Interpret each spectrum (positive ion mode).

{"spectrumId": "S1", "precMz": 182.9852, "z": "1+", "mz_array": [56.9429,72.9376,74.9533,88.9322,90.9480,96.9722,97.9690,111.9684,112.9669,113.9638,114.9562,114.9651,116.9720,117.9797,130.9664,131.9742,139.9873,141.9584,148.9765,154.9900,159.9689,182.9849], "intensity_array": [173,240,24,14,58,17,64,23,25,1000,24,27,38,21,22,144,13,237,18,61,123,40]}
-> Reads as inorganic or metal-containing ion. Estimated probability 0.80. Retention time: 5.9 min.

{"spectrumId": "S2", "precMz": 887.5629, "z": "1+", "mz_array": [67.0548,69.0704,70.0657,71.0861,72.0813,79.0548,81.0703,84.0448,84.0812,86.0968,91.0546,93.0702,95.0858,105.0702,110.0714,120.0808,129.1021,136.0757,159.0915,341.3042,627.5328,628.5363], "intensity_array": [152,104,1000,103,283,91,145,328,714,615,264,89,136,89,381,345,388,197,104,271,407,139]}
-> Small ions: 159.0915 C10H11N2+, 136.0757 C8H10NO+, 129.1021 C6H13N2O+, 120.0808 C8H10N+, 110.0714 C5H8N3+, 105.0702 C8H9+, 95.0858 C7H11+, 93.0702 C7H9+, 91.0546 C7H7+, 86.0968 C5H12N+, 84.0812 C5H10N+, 84.0448 C4H6NO+, 81.0703 C6H9+, 79.0548 C6H7+, 72.0813 C4H10N+, 71.0861 C5H11+, 70.0657 C4H8N+, 69.0704 C5H9+, 67.0548 C5H7+. Often a marker: 136.0757 (tyrosine immonium), 120.0808 (phenylalanine immonium), 110.0714 (histidine immonium); isomers are possible. Retention time: 5.8 min.

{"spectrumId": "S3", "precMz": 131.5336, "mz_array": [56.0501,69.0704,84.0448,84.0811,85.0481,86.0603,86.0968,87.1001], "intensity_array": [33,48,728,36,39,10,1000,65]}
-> Not annotated. Retention time: 5.9 min.

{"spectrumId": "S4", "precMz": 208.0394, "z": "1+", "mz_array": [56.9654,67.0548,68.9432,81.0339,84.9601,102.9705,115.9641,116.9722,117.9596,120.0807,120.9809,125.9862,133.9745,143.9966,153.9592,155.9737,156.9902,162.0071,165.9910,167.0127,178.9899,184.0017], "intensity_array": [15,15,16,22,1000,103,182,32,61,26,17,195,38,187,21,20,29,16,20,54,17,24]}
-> Probably not a sample metabolite as such: calcium adduct ion, CaC7H10N3O2+. This scan alone may not settle the call. Estimated probability 0.79. Retention time: 5.9 min.

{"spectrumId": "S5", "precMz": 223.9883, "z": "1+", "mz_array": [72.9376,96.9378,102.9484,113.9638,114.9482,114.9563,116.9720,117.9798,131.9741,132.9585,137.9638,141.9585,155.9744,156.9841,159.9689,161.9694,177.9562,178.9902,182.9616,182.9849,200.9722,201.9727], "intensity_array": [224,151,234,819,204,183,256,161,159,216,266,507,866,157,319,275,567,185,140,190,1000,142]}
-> Reads as inorganic or metal-containing ion. Estimated probability 0.80. Retention time: 5.9 min.

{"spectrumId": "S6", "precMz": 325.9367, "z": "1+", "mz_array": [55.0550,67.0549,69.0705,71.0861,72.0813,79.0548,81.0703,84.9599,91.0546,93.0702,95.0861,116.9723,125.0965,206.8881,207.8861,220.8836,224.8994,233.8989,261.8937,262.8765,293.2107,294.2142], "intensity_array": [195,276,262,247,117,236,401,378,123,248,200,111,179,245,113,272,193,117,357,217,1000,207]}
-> Reads as inorganic or metal-containing ion. This scan alone may not settle the call. Estimated probability 0.78. Retention time: 5.9 min.

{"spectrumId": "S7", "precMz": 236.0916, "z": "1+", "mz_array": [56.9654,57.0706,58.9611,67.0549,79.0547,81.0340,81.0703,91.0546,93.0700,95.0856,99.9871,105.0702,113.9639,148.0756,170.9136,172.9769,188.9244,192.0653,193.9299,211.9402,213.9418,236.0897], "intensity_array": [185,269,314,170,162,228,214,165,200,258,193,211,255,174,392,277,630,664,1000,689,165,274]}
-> Best ion formula, uncertain: C12H14NO4+. This spectrum alone may not be enough to confirm it. Retention time: 5.9 min.

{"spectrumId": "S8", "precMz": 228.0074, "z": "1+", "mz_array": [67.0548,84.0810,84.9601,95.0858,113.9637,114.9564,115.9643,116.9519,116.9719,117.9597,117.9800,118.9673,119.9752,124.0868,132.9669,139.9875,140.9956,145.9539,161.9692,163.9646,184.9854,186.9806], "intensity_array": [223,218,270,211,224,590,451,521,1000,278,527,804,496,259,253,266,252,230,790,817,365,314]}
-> Reads as inorganic or metal-containing ion. This scan alone may not settle the call. Estimated probability 0.78. Retention time: 5.9 min.

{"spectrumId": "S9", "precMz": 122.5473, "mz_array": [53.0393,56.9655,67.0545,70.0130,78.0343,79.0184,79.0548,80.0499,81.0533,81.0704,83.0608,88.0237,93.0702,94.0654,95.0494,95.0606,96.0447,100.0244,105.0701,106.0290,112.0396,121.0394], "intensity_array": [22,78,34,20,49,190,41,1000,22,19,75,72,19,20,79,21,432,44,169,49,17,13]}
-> Not annotated. Retention time: 5.9 min.

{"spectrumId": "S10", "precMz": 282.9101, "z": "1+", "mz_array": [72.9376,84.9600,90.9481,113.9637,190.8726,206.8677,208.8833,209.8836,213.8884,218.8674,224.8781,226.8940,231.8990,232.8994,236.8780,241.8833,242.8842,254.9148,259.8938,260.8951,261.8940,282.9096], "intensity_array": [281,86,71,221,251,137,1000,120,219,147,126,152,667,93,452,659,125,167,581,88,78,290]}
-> Reads as inorganic or metal-containing ion. Estimated probability 0.80. Retention time: 5.9 min.

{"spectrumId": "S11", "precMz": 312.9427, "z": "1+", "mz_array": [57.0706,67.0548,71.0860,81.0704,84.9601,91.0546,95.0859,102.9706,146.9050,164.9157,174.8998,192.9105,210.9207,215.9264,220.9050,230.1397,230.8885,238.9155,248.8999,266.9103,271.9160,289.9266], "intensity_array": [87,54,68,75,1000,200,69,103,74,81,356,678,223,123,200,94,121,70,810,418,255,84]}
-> Reads as inorganic or metal-containing ion. Estimated probability 0.80. Retention time: 5.9 min.

{"spectrumId": "S12", "precMz": 123.0555, "z": "1+", "mz_array": [56.9654,79.0184,80.0499,81.0533,83.0608,88.0234,95.0496,96.0447,100.0246,105.0701,106.0290,123.0553], "intensity_array": [14,28,182,7,14,13,18,84,7,34,17,1000], "label": ["","C5H3O+ loss of CH4N2","C5H6N+ loss of HNCO","","","","","C5H6NO+ loss of HCN","","","C6H4NO+ loss of NH3","precursor"]}
-> Likely Nicotinamide, NC(=O)c1cccnc1 or a close isomer (C6H6N2O, [M+H]+). Estimated probability 0.81. Retention time: 5.9 min.
Structure candidates for C6H6N2O [M+H]+, most likely first: 0.46 Nicotinamide, NC(=O)c1cccnc1 | 0.54 not listed

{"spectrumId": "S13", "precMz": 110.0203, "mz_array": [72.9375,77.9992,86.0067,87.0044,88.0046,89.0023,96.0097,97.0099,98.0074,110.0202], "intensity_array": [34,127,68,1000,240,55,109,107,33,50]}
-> Probably not a sample metabolite as such: magnesium adduct ion, MgC2H4N3O+. This scan alone may not settle the call. Estimated probability 0.89. Retention time: 5.9 min.

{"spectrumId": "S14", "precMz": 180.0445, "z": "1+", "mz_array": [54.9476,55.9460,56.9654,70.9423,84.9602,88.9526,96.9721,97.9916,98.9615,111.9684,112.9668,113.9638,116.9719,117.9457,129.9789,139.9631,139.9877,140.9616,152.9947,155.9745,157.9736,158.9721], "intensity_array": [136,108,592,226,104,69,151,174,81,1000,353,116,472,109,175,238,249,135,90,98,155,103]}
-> Reads as inorganic or metal-containing ion. This scan alone may not settle the call. Estimated probability 0.78. Retention time: 5.9 min.

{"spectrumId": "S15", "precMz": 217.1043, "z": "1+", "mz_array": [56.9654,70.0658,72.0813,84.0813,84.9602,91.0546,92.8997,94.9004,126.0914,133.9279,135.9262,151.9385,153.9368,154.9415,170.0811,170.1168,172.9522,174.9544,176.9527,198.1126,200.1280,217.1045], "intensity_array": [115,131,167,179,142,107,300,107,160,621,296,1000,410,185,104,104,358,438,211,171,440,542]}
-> Small ions: 170.0811 C8H12NO3+, 126.0914 C7H12NO+, 91.0546 C7H7+. Retention time: 5.9 min.

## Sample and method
MS platform: Q Exactive Plus
Run type: pooled QC
Method: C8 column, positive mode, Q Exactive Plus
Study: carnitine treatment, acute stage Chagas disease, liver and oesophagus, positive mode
